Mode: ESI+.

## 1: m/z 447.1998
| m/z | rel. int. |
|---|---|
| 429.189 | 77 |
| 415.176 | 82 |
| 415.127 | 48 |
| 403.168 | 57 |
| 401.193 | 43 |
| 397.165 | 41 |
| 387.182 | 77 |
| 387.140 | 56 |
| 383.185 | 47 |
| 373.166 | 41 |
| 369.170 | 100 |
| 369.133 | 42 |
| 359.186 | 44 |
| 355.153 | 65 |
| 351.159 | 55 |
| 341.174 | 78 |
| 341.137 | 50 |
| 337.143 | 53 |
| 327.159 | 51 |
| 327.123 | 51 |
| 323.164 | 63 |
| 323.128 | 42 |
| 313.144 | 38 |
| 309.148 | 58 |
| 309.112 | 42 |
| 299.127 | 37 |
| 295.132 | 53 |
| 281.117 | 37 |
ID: C24H31O8+; most likely C24H30O8 as [M+H]+. No structure assigned. This scan alone may not settle the call. Estimated probability 0.75. Eluted at 6.9 min.
Annotated peaks: 429.189 = C24H29O7+ (H2O lost); 401.193 = C23H29O6+ (CH2O2 lost); 383.185 = C23H27O5+ (CH2O2 + H2O lost); 355.153 = C21H23O5+ (C3H8O3 lost); 351.159 = C22H23O4+ (C2H8O4 lost); 341.174 = C21H25O4+ (C3H6O4 lost); 341.137 = C20H21O5+ (C4H10O3 lost); 337.143 = C21H21O4+ (C3H10O4 lost); 327.159 = C20H23O4+ (C4H8O4 lost); 323.164 = C21H23O3+ (C3H8O5 lost); 309.148 = C20H21O3+ (C4H10O5 lost); 299.127 = C18H19O4+ (C6H12O4 lost); 295.132 = C19H19O3+ (C5H12O5 lost); 281.117 = C18H17O3+ (C6H14O5 lost)
Possible structures for C24H30O8 [M+H]+ (probability): COC(=O)C1C(O)C2=CC(=O)CCC2(C)C23OC2CC2(C)C(CCC24CC(O)C(=O)O4)C13, p=0.33; COC(=O)C1C(=O)C2CC(=O)CCC2(C)C23OC2CC2(C)C(CCC24CC(O)C(=O)O4)C13, p=0.04; other, p=0.63

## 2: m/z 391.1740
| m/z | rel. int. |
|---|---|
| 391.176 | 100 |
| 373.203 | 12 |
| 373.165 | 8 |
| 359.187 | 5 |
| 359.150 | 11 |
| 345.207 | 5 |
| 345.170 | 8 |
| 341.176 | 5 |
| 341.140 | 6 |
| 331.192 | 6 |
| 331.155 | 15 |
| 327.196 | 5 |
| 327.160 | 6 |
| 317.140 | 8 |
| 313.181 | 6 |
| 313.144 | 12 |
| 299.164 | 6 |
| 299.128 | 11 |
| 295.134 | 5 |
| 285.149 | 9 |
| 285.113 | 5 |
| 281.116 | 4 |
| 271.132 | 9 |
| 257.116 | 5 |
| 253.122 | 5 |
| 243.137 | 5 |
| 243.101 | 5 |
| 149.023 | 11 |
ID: The ion is C21H27O7+. Possibly formed in the source. Eluted at 7.3 min.

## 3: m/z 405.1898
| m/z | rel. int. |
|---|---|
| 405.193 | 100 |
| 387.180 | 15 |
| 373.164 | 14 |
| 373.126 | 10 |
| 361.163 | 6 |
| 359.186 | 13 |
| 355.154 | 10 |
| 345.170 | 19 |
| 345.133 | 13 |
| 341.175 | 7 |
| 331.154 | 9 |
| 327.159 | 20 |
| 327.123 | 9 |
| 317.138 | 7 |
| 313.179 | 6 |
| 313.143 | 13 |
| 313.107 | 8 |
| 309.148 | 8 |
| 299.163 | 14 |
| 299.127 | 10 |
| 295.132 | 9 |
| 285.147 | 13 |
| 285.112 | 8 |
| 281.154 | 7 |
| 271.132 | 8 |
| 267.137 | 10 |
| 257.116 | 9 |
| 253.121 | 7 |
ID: Formula candidates: C23H25N4O3+ (score 0.12, explains 95%). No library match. Eluted at 7.0 min.

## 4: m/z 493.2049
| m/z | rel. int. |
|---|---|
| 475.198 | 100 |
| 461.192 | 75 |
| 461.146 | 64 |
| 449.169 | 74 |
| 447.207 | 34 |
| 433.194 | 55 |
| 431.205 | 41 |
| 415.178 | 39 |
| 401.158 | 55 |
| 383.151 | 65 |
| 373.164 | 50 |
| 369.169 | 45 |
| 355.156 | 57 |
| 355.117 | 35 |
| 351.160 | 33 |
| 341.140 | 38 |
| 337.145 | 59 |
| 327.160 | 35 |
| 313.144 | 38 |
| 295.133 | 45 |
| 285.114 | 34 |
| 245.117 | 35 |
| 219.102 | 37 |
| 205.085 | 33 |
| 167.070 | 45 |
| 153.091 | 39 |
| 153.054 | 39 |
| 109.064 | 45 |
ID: Ion formula probably C25H33O10+. Eluted at 6.6 min.

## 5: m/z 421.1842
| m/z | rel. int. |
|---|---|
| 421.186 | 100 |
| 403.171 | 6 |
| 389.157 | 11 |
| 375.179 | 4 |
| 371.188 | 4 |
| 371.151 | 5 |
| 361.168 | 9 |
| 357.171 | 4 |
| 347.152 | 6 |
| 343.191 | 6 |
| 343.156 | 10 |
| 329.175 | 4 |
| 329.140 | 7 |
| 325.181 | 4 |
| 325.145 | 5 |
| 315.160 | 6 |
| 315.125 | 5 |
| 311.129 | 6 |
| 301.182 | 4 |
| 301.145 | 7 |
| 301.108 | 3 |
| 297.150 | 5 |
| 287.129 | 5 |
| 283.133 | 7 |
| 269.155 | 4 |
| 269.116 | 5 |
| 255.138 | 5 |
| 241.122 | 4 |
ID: The ion is C22H29O8+. This scan alone may not settle the call. Eluted at 7.3 min.

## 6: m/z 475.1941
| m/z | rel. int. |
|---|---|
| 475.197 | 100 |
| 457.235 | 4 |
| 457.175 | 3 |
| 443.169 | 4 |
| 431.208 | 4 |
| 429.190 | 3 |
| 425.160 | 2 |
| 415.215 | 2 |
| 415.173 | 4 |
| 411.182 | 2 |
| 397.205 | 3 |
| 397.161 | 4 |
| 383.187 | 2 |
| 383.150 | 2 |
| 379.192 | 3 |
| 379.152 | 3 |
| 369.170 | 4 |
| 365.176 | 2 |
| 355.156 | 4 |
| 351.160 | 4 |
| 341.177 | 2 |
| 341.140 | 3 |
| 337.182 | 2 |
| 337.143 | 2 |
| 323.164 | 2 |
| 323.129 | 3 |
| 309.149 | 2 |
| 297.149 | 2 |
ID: Ion formula probably C25H31O9+. This scan alone may not settle the call. Eluted at 6.9 min.

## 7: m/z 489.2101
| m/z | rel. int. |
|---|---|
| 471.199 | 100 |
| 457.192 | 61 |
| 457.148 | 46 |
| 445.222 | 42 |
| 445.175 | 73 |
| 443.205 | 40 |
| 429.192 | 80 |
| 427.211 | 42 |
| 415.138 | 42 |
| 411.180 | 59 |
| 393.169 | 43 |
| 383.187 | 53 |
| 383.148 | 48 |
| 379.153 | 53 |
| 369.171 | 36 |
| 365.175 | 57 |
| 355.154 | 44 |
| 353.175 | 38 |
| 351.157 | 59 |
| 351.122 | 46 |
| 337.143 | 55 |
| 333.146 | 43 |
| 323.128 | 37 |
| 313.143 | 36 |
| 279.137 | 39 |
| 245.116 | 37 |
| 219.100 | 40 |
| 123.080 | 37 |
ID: Ion formula probably C26H33O9+. Estimated probability 0.87. Eluted at 6.9 min.
Annotated peaks: 471.199 = C26H31O8+ (H2O lost); 443.205 = C25H31O7+ (CH2O2 lost); 427.211 = C25H31O6+ (CH2O3 lost); 415.138 = C22H23O8+ (C4H10O lost); 411.180 = C24H27O6+ (C2H6O3 lost); 393.169 = C24H25O5+ (C2H8O4 lost); 383.148 = C22H23O6+ (C4H10O3 lost); 379.153 = C23H23O5+ (C3H10O4 lost); 365.175 = C23H25O4+ (C3H8O5 lost); 355.154 = C21H23O5+ (C5H10O4 lost); 351.157 = C22H23O4+ (C4H10O5 lost); 337.143 = C21H21O4+ (C5H12O5 lost); 279.137 = C19H19O2+; 245.116 = C15H17O3+; 219.100 = C13H15O3+; 123.080 = C8H11O+

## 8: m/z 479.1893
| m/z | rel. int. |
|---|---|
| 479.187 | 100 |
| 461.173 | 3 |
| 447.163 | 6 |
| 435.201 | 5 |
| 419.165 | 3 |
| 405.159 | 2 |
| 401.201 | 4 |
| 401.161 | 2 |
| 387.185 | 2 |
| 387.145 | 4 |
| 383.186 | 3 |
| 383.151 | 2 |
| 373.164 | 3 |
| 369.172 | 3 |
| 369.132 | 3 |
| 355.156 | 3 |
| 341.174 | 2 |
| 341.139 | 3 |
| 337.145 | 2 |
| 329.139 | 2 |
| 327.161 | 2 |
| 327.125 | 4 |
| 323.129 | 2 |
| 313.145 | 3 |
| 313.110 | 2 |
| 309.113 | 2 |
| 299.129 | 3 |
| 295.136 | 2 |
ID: The ion is C24H31O10+. This scan alone may not settle the call. Eluted at 7.1 min.

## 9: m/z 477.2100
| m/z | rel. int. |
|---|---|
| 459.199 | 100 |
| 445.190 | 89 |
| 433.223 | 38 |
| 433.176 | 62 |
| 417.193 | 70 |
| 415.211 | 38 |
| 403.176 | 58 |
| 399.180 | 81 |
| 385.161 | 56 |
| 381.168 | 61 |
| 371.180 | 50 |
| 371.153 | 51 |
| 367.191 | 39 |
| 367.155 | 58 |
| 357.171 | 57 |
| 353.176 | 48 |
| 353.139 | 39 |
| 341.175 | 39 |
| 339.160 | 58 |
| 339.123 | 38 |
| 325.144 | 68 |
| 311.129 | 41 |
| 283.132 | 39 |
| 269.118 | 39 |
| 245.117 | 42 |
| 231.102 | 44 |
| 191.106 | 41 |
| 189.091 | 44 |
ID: Ion formula probably C25H33O9+. This scan alone may not settle the call. Eluted at 7.3 min.

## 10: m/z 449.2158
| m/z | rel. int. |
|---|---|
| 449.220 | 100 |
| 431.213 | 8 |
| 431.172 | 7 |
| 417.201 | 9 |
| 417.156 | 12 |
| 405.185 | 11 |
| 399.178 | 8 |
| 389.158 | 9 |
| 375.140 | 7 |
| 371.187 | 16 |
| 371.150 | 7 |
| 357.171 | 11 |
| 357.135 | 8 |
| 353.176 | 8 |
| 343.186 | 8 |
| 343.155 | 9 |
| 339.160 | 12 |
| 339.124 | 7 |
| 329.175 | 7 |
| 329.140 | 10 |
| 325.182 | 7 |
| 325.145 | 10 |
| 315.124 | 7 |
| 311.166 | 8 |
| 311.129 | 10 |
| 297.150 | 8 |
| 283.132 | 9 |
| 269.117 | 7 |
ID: The ion is C24H33O8+. This scan alone may not settle the call. Eluted at 7.6 min.

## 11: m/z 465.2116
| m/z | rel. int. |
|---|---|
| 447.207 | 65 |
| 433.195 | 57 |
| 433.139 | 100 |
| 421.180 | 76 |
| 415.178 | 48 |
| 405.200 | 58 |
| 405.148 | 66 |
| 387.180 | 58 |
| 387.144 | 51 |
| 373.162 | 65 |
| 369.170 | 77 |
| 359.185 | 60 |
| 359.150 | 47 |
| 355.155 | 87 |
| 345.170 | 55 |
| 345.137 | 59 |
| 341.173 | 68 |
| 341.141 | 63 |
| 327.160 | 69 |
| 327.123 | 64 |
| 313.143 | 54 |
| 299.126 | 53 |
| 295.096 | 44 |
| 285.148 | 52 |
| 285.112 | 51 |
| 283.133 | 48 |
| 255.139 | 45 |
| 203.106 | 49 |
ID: Ion formula probably C24H33O9+. Eluted at 7.0 min.

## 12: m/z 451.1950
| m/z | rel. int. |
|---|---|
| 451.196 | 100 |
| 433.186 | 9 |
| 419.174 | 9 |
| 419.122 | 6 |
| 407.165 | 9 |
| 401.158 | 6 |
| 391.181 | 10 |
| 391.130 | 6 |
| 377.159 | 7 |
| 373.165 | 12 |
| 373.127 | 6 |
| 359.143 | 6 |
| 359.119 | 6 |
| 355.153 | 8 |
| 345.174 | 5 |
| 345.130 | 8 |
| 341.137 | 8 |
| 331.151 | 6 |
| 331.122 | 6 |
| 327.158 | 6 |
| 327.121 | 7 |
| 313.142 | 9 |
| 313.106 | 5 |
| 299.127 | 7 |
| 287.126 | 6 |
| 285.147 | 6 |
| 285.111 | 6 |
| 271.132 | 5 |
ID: C23H31O9+; most likely C23H30O9 as [M+H]+. No structure assigned. Eluted at 6.4 min.

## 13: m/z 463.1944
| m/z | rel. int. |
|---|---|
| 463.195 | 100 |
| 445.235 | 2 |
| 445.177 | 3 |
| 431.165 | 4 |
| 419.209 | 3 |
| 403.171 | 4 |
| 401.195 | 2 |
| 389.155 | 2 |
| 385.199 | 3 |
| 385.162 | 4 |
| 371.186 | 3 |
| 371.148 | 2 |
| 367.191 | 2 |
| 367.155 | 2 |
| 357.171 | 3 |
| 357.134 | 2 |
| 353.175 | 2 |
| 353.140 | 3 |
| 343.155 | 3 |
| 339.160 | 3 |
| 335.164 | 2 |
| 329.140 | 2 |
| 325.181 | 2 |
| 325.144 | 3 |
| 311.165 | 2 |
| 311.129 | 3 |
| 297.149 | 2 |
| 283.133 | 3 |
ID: The ion is C24H31O9+. This scan alone may not settle the call. Eluted at 7.4 min.

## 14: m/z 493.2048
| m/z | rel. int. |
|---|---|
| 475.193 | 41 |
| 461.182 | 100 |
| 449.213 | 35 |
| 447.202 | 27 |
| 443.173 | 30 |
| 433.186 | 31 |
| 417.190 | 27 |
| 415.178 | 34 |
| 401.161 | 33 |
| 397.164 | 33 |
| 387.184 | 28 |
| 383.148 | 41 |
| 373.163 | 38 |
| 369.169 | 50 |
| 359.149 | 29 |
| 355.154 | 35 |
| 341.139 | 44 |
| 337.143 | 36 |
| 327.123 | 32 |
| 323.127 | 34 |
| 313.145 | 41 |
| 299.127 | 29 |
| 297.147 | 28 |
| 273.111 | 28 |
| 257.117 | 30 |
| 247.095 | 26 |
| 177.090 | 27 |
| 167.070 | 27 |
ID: Losses from the precursor: H2O to 475.193, CO2 to 449.213. No formula scored well. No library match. Eluted at 7.2 min.

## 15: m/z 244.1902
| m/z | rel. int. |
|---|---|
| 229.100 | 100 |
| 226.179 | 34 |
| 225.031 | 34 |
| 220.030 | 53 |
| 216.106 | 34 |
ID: The ion is C13H26NO3+. This scan alone may not settle the call. Eluted at 6.5 min.

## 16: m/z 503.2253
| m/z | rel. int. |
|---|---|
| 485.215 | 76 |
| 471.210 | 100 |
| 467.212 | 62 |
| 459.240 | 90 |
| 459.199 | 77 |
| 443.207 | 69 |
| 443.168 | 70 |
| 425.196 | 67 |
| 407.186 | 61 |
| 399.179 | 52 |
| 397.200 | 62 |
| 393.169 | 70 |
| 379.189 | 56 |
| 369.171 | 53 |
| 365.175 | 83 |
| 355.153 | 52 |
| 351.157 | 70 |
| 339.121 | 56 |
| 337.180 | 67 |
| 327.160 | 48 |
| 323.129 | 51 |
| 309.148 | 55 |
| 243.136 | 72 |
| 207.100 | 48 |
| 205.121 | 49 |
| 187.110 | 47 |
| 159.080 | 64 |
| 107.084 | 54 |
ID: Ion formula probably C27H35O9+. This scan alone may not settle the call. Estimated probability 0.78. Eluted at 7.8 min.
Annotated peaks: 485.215 = C27H33O8+ (H2O lost); 459.199 = C25H31O8+ (C2H4O lost); 443.168 = C24H27O8+ (C3H8O lost); 399.179 = C23H27O6+ (C4H8O3 lost); 397.200 = C24H29O5+ (C3H6O4 lost); 393.169 = C24H25O5+ (C3H10O4 lost); 379.189 = C24H27O4+ (C3H8O5 lost); 355.153 = C21H23O5+ (C6H12O4 lost); 351.157 = C22H23O4+ (C5H12O5 lost); 339.121 = C20H19O5+ (C7H16O4 lost); 309.148 = C20H21O3+ (C7H14O6 lost); 243.136 = C16H19O2+; 207.100 = C12H15O3+; 205.121 = C13H17O2+; 187.110 = C13H15O+; 159.080 = C11H11O+; 107.084 = C8H11+
Possible structures for C27H34O9 [M+H]+ (probability): COC(=O)CC1C(C)(C)C2OC34CC2C(=O)C1(C)C3(O)CCC1(C)C(c2ccoc2)OC(=O)CC14O, p=0.21; Cyclocalamin, COC(=O)CC1OC(C)(C)C2C(=O)C(O)C3(C)C(CCC4(C)C(c5ccoc5)OC(=O)C5OC543)C12C, p=0.09; COC(=O)C(O)C1C(C)(C)C2OC34CC2C(=O)C1(C)C3CCC1(C)C(c2ccoc2)OC(=O)CC14O, p=0.03; other, p=0.67

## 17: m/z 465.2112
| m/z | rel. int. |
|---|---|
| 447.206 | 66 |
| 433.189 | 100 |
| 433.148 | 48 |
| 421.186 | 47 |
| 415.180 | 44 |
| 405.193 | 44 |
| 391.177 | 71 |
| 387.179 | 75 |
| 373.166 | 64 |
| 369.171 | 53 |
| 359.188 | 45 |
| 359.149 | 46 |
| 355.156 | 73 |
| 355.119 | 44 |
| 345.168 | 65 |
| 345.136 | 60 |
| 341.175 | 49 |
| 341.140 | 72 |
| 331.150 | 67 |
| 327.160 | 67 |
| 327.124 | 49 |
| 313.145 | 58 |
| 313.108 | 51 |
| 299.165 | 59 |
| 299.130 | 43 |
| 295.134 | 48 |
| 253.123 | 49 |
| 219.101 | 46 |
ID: Ion formula probably C24H33O9+. This scan alone may not settle the call. Eluted at 7.4 min.

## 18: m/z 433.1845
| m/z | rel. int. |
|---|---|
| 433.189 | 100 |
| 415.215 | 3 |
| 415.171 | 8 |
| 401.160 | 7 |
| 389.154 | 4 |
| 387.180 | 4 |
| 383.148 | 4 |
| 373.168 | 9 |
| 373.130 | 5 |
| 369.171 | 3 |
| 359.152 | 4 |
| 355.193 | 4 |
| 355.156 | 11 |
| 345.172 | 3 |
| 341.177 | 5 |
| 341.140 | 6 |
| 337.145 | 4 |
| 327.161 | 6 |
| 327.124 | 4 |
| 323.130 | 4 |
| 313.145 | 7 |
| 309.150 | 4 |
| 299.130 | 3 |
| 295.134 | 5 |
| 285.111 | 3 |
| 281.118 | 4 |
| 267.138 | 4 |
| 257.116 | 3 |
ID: No formula scored well. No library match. Eluted at 6.5 min.

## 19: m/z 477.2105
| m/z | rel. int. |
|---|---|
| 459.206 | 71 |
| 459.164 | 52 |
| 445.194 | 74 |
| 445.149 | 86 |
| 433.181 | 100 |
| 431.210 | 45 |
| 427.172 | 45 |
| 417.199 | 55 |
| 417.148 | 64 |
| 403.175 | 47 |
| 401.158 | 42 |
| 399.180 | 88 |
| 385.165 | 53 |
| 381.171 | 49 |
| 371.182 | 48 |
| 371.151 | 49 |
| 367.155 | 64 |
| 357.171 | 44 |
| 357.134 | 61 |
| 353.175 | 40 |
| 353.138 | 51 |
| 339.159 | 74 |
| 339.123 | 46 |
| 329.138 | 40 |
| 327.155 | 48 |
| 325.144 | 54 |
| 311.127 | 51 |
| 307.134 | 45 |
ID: The ion is C25H33O9+. This scan alone may not settle the call. Eluted at 6.7 min.

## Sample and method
Source given for the study: environmental samples
Acquired on: Q Exactive
Study design: Deep (>500 m) Pacific Ocean seawater samples from several sites were analysed for refractory dissolved organic matter by untargeted mass spectrometry. The design is descriptive across sampling sites, with blanks and standards as controls.
This injection: material: deep seawater dissolved organic matter; setting: Eastern Tropical North Pacific, deep water (>500 m)
Project: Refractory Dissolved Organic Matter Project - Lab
